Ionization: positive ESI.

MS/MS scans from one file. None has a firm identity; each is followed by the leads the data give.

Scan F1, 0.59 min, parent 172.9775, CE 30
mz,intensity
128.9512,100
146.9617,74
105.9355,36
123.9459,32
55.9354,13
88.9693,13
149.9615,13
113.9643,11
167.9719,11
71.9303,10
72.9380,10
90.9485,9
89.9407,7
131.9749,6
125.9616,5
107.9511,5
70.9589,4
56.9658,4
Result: Likely inorganic or metal-containing ion. Confidence 0.80.

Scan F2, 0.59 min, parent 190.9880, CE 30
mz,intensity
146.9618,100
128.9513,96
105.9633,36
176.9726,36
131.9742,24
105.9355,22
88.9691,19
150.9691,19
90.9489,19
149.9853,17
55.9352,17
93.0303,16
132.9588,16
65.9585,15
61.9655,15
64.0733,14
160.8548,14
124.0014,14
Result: Likely inorganic or metal-containing ion. Confidence 0.65.

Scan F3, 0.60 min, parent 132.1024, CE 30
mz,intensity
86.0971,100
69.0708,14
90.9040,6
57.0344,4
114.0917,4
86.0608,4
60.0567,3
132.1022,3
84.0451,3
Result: [M+H]+ of C6H13NO2; probably Leucine, CC(C)CC(N)C(=O)O or a near isomer. Confidence 0.81.
Fragment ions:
- 132.1022 = C6H14NO2+ precursor
- 86.0971 = C5H12N+ loss of CH2O2
- 69.0708 = C5H9+ loss of CH5NO2
- 57.0344 = C3H5O+ loss of C3H9NO
Possible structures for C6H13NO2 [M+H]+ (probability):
- Leucine, CC(C)CC(N)C(=O)O: 81%
- something else: 19%

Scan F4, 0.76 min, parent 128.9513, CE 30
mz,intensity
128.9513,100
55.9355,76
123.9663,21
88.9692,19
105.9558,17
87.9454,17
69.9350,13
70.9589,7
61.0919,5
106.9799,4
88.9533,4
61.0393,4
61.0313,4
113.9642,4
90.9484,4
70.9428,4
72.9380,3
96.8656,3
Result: Likely inorganic or metal-containing ion. Confidence 0.80.

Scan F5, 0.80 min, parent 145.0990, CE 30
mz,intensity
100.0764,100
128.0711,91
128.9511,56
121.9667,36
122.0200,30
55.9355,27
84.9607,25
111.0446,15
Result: Small ions: 128.0711 C6H10NO2+, 100.0764 C5H10NO+.

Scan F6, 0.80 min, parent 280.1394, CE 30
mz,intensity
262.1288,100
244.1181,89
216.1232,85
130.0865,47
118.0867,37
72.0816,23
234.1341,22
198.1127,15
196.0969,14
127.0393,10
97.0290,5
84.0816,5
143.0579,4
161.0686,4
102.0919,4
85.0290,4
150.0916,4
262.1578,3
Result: C11H22NO7+; most likely C11H21NO7 as [M+H]+. No structure assigned. Confidence 0.99.
Fragment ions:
- 234.1341 = C10H20NO5+ loss of CH2O2
- 216.1232 = C10H18NO4+ loss of CH2O2 + H2O
- 198.1127 = C10H16NO3+ loss of CH6O4
- 196.0969 = C10H14NO3+ loss of CH8O4
- 130.0865 = C6H12NO2+
- 127.0393 = C6H7O3+
- 118.0867 = C5H12NO2+
- 97.0290 = C5H5O2+
- 84.0816 = C5H10N+
- 72.0816 = C4H10N+
Possible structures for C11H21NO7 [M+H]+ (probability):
- N-(1-Deoxy-1-fructosyl)valine, CC(C)C(NCC1(O)OC(CO)C(O)C1O)C(=O)O: 16%
- CC(C)C(NCC(=O)C(O)C(O)C(O)CO)C(=O)O: 8%
- N-(1-deoxy-fructopyranos-1-yl)-valine betaine, CC(C)C(NCC1(O)OCC(O)C(O)C1O)C(=O)O: 7%
- something else: 69%

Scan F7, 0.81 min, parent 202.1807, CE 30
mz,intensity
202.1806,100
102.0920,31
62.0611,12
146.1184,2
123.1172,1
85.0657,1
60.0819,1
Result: Likely 4-Hydroxy-1-(2-hydroxyethyl)-2,2,6,6-tetramethylpiperidine, CC1(C)CC(O)CC(C)(C)N1CCO (C11H23NO2, [M+H]+). Confidence 0.78.
Fragment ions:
- 202.1806 = C11H24NO2+ precursor
- 146.1184 = C7H16NO2+ loss of C4H8
- 123.1172 = C9H15+ loss of C2H9NO2
- 102.0920 = C5H12NO+
- 62.0611 = C2H8NO+
Possible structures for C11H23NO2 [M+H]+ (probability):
- 4-Hydroxy-1-(2-hydroxyethyl)-2,2,6,6-tetramethylpiperidine, CC1(C)CC(O)CC(C)(C)N1CCO: 78%
- 1-(2-hydroxyethyl)-2,2,5,6-tetramethylpiperidin-4-ol, CC1C(O)CC(C)(C)N(CCO)C1C: 4%
- 1-(2-hydroxyethyl)-2,2,5,5-tetramethylpiperidin-4-ol, CC1(C)CN(CCO)C(C)(C)CC1O: 4%
- something else: 14%

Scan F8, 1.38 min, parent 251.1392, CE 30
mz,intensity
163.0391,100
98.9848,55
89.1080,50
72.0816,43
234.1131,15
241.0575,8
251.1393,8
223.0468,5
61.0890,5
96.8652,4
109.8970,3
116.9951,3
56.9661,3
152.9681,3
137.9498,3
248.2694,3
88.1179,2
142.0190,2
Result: Losses from the precursor: NH3 to 234.1131. Small ions: 89.1080 C4H13N2+, 72.0816 C4H10N+.

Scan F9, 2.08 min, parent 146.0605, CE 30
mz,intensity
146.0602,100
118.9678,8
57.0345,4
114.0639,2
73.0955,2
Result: Ion formula probably C9H8NO+.

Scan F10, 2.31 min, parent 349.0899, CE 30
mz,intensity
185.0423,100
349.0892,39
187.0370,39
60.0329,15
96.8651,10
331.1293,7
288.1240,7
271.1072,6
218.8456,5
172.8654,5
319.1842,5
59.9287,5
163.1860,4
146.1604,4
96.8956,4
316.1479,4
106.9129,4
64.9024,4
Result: C15H18NaO8+; most likely C15H18O8 as [M+Na]+. No structure assigned. Confidence 0.76.
Fragment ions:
- 349.0892 = C15H18NaO8+ precursor
- 187.0370 = C9H8NaO3+
- 185.0423 = C6H10NaO5+

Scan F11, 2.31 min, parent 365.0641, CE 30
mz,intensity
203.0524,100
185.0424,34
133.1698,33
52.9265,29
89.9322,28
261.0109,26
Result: Composition C15H18KO8+; not identified further. Another ion of the same compound would help confirm this.

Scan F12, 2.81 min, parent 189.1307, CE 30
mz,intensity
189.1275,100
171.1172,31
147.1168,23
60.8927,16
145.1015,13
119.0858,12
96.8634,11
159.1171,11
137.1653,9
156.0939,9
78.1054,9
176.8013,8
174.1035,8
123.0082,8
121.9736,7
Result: No annotation.

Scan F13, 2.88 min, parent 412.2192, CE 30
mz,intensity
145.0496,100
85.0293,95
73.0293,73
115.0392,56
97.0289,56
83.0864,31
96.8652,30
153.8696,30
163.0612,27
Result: [M+NH4]+ of C17H30O10; probably 3-Hexenylvicianoside, CCC=CCCOC1OC(COC2OCC(O)C(O)C2O)C(O)C(O)C1O or a near isomer. Confidence 0.89.
Fragment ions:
- 163.0612 = C6H11O5+
- 145.0496 = C6H9O4+
- 115.0392 = C5H7O3+
- 97.0289 = C5H5O2+
- 85.0293 = C4H5O2+
- 83.0864 = C6H11+
- 73.0293 = C3H5O2+
Possible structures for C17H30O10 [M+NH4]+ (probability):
- 3-Hexenylvicianoside, CCC=CCCOC1OC(COC2OCC(O)C(O)C2O)C(O)C(O)C1O: 19%
- something else: 81%

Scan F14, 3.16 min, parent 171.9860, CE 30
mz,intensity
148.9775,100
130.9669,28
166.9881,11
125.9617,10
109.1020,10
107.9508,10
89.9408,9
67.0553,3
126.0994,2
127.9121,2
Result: Likely inorganic or metal-containing ion. Confidence 0.80.

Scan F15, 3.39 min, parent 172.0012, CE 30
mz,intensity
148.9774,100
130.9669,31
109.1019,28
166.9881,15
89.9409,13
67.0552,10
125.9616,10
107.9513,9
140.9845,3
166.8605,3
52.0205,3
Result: Likely inorganic or metal-containing ion. Confidence 0.80.

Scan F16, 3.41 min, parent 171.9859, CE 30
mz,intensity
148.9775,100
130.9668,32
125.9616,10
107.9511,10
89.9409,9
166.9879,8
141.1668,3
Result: Likely inorganic or metal-containing ion. Confidence 0.80.

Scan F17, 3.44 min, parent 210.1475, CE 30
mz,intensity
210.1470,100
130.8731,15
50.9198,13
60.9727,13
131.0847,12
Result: Composition C10H21NNaO2+; not identified further. Another ion of the same compound would help confirm this.

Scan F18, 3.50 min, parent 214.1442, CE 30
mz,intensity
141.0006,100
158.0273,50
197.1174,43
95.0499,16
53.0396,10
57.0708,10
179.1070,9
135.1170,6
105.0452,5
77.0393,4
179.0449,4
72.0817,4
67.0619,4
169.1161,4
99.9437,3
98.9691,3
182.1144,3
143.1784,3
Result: Composition C11H20NO3+; not identified further. A better scan would help confirm this. Some main peaks are unassigned, so the spectrum may be mixed.

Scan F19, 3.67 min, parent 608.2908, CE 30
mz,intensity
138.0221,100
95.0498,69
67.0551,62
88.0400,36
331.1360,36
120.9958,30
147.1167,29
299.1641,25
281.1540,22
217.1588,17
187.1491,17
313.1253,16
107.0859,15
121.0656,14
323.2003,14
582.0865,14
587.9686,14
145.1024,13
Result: Small ions: 145.1024 C11H13+, 121.0656 C8H9O+, 107.0859 C8H11+, 95.0498 C6H7O+, 88.0400 C3H6NO2+, 67.0551 C5H7+.

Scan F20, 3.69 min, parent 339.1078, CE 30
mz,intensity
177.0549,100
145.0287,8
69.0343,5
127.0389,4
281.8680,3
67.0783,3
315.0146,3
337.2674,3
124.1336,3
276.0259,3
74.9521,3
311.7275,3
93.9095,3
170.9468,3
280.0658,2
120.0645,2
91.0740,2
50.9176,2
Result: Losses from the precursor: C6H10O5 to 177.0549. Candidate ion formulas, none certain: C16H19O8+, score 0.44.

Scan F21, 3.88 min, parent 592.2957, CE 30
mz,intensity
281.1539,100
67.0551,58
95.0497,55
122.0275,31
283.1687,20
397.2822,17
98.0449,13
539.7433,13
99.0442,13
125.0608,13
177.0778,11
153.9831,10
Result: Small ions: 125.0608 C7H9O2+, 95.0497 C6H7O+, 67.0551 C5H7+.

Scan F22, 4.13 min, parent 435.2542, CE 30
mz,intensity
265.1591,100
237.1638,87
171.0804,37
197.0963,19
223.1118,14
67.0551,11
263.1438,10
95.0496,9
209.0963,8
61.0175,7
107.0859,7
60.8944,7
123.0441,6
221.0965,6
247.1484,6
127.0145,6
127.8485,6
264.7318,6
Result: Ion formula probably C28H35O4+. Confidence 0.79.
Fragment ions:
- 265.1591 = C19H21O+
- 263.1438 = C19H19O+
- 221.0965 = C16H13O+
- 209.0963 = C15H13O+
- 197.0963 = C14H13O+
- 171.0804 = C12H11O+
- 123.0441 = C7H7O2+
- 107.0859 = C8H11+
- 95.0496 = C6H7O+
- 67.0551 = C5H7+

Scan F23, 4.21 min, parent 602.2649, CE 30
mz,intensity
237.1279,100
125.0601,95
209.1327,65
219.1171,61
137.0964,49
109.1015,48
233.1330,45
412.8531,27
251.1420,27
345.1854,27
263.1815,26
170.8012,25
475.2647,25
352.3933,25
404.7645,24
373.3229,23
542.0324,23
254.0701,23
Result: Small ions: 125.0601 C7H9O2+, 109.1015 C8H13+.

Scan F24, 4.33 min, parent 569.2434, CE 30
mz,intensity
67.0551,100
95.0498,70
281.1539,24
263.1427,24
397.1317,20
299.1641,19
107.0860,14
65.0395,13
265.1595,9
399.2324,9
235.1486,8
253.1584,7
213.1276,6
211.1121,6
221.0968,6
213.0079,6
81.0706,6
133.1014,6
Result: Ion formula probably C28H41O10S+. Confidence 0.51.
Fragment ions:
- 265.1595 = C19H21O+
- 235.1486 = C18H19+
- 221.0968 = C16H13O+
- 213.1276 = C15H17O+
- 213.0079 = C5H9O7S+
- 211.1121 = C15H15O+
- 133.1014 = C10H13+
- 107.0860 = C8H11+
- 95.0498 = C6H7O+
- 81.0706 = C6H9+
- 67.0551 = C5H7+
- 65.0395 = C5H5+

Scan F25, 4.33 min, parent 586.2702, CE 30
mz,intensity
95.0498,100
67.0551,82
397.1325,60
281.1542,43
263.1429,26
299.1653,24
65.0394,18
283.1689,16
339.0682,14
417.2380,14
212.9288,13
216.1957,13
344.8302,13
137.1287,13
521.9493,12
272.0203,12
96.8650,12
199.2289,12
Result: Small ions: 95.0498 C6H7O+, 67.0551 C5H7+, 65.0394 C5H5+.
